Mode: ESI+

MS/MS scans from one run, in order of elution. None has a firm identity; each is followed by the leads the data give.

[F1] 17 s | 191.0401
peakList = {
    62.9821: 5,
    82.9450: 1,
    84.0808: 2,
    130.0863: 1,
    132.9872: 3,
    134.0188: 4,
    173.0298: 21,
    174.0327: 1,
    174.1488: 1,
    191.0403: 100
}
Neutral losses: H2O to 173.0298.

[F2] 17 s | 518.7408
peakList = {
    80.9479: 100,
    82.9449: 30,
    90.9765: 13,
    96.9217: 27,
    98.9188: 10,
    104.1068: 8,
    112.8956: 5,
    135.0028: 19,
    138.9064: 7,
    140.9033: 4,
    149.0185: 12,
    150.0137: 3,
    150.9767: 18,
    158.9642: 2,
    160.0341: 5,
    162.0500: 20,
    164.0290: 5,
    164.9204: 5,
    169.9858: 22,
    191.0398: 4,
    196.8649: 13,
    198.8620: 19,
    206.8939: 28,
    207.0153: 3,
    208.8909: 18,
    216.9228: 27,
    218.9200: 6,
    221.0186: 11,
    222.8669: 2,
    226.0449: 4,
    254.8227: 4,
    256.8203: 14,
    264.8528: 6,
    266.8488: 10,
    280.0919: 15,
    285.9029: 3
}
Reads as inorganic or metal-containing ion. Estimated probability 0.80.

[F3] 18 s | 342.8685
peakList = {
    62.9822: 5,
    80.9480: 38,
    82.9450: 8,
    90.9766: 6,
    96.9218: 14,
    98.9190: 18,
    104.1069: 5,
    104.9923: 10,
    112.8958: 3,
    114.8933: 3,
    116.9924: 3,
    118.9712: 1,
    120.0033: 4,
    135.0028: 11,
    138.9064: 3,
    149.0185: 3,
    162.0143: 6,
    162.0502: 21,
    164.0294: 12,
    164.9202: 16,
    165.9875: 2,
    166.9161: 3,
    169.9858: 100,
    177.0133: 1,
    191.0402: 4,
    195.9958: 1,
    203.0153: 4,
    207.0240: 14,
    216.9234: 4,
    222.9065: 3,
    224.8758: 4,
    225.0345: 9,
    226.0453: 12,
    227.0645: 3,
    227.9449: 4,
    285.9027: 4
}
Reads as inorganic or metal-containing ion. This scan alone may not settle the call. Estimated probability 0.78.

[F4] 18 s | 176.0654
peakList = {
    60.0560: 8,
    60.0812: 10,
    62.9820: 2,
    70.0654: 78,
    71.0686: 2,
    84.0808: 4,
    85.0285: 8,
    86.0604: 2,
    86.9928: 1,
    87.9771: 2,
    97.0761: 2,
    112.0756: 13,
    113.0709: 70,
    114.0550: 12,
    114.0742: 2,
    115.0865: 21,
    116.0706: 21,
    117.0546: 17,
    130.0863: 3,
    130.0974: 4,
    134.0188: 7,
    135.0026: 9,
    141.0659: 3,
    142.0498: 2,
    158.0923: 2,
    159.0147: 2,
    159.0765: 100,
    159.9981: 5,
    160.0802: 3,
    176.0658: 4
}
Low-mass fragments fit 113.0709 C5H9N2O+.

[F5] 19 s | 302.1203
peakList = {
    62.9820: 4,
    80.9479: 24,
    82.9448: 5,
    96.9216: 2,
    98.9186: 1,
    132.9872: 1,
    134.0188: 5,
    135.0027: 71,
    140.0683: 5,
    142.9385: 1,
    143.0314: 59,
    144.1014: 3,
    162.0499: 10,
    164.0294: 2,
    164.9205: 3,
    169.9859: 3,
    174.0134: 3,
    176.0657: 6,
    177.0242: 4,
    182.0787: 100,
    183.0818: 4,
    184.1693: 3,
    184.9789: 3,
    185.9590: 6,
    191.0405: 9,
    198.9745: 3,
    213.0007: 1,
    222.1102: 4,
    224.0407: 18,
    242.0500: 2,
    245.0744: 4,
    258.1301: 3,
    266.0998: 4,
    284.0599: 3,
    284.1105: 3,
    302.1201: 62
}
[M+Na]+ of C11H21NO7; probably CC(C)C(NC(C=O)C(O)C(O)C(O)CO)C(=O)O or a near isomer. This scan alone may not settle the call. Estimated probability 0.79.
Peak assignments: 302.1201 C11H21NNaO7+ precursor | 182.0787 C7H13NNaO3+ | 143.0314 C4H8NaO4+ | 140.0683 C5H11NNaO2+
Ranked candidates for C11H21NO7 [M+Na]+: CC(C)C(NC(C=O)C(O)C(O)C(O)CO)C(=O)O, p=0.32 | something else, p=0.68

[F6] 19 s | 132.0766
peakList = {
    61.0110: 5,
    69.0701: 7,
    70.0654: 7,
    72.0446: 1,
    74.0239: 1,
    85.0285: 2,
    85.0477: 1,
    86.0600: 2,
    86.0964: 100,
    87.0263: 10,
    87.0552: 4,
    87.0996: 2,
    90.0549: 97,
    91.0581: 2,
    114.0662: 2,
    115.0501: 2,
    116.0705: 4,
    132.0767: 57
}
[M+H]+ of C4H9N3O2, probably Creatine, CN(CC(=O)O)C(=N)N.

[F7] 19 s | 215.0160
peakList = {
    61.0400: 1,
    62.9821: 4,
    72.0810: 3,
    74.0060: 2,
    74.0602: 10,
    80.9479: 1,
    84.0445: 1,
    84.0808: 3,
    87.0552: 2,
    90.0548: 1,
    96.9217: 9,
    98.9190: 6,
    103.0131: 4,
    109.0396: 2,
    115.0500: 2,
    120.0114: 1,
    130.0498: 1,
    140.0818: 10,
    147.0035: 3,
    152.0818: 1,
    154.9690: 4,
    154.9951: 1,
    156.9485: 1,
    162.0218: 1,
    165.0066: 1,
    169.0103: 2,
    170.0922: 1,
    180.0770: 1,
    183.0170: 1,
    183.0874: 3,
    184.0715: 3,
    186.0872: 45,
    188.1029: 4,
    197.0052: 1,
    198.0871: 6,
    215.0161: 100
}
Best ion formula, uncertain: C6H8NaO7+.

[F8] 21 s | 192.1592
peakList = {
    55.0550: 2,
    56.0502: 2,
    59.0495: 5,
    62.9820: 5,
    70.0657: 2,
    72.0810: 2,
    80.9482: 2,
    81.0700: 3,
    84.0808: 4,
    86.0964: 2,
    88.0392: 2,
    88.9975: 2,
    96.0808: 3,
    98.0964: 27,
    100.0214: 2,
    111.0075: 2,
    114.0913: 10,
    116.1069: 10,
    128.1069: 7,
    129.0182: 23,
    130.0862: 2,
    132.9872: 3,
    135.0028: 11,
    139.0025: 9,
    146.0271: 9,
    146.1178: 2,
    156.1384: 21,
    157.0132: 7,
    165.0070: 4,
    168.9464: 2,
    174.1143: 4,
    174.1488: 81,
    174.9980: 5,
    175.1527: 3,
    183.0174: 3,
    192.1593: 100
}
Tentatively Triisopropanolamine, CC(O)CN(CC(C)O)CC(C)O or a related isomer (C9H21NO3, [M+H]+). Estimated probability 0.57.
Peak assignments: 192.1593 C9H22NO3+ precursor | 174.1488 C9H20NO2+ (H2O lost) | 156.1384 C9H18NO+ (2 H2O lost) | 128.1069 C7H14NO+ (C2H8O2 lost) | 116.1069 C6H14NO+ (C3H8O2 lost) | 114.0913 C6H12NO+ (C3H10O2 lost) | 98.0964 C6H12N+ (C3H10O3 lost) | 96.0808 C6H10N+ (C3H12O3 lost) | 84.0808 C5H10N+ | 59.0495 C3H7O+
Ranked candidates for C9H21NO3 [M+H]+: Triisopropanolamine, CC(O)CN(CC(C)O)CC(C)O, p=0.48 | something else, p=0.52

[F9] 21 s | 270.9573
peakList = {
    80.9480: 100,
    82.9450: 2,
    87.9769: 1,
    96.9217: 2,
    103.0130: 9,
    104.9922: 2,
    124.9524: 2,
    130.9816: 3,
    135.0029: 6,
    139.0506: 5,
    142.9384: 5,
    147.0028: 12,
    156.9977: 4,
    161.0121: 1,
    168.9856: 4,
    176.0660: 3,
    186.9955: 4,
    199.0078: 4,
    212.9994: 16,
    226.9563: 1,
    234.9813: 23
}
Reads as inorganic or metal-containing ion. Estimated probability 0.80.

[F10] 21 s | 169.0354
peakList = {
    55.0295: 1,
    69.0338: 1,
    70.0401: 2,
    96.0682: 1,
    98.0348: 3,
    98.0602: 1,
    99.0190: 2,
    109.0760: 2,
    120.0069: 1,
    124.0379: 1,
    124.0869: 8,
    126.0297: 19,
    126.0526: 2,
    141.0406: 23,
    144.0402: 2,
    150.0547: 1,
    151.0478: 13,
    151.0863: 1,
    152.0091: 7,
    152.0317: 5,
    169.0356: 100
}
[M+H]+ of C5H4N4O3, probably Uric acid, O=c1[nH]c(=O)c2[nH]c(O)nc2[nH]1. Estimated probability 0.77.
Peak assignments: 169.0356 C5H5N4O3+ precursor | 141.0406 C4H5N4O2+ (CO lost) | 126.0297 C4H4N3O2+ (HNCO lost) | 99.0190 C3H3N2O2+ (C2H2N2O lost) | 98.0348 C3H4N3O+ (C2HNO2 lost)
Ranked candidates for C5H4N4O3 [M+H]+: Uric acid, O=c1[nH]c(=O)c2[nH]c(O)nc2[nH]1, p=0.77 | 2,4-dihydro-1H-pyrazolo[4,3-d]pyrimidine-3,5,7-trione, O=c1[nH]c(=O)c2[nH][nH]c(=O)c2[nH]1, p=0.05 | something else, p=0.18

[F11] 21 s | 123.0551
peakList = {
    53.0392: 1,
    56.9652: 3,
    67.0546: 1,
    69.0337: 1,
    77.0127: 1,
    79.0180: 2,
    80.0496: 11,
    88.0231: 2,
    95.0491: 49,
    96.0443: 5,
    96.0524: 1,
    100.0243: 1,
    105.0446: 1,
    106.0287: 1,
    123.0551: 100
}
The ion is C6H7N2O+.

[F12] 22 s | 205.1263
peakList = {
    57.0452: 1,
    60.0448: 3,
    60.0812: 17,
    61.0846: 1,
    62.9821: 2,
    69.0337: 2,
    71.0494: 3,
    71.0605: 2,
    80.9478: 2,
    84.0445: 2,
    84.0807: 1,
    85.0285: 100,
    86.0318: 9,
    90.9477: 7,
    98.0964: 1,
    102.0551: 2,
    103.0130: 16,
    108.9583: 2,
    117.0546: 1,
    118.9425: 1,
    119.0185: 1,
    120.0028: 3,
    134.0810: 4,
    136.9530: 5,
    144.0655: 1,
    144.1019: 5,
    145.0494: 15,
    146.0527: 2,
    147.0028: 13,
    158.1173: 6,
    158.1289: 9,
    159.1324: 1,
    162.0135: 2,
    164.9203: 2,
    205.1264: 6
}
The ion is C9H18NO4+. The selected precursor is its M+1 isotope peak. Estimated probability 0.98.

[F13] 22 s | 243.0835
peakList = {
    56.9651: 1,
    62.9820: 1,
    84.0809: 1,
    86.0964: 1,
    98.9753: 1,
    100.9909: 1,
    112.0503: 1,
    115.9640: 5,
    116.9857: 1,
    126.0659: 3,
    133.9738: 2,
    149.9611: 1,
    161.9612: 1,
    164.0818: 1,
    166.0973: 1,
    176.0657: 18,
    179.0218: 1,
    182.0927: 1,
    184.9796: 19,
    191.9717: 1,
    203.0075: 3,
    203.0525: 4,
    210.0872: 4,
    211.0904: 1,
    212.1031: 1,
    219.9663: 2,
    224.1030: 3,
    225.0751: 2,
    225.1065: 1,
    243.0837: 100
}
Low-mass fragments fit 166.0973 C8H12N3O+, 126.0659 C5H8N3O+, 84.0809 C5H10N+.

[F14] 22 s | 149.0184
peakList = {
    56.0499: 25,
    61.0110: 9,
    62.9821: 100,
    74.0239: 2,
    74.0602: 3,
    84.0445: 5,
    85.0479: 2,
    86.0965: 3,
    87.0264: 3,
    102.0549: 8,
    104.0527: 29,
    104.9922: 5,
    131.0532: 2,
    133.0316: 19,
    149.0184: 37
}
Unassigned.

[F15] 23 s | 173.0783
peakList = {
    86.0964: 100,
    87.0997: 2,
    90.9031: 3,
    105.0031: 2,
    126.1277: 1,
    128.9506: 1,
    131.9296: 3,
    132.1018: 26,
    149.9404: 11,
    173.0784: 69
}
Reads as inorganic or metal-containing ion. This scan alone may not settle the call. Estimated probability 0.78.

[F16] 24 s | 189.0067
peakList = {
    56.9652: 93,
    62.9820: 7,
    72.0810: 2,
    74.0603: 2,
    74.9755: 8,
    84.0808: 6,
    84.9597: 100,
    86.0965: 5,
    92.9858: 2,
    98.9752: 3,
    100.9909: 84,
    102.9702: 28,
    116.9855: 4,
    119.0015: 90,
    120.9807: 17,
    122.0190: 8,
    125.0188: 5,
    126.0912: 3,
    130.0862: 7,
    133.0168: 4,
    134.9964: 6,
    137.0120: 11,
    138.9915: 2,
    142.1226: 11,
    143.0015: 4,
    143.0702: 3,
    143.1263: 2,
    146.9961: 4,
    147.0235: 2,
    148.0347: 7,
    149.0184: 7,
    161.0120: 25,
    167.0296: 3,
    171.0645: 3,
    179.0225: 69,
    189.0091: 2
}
Likely calcium adduct ion: CaC5H9O5+. Estimated probability 0.97.
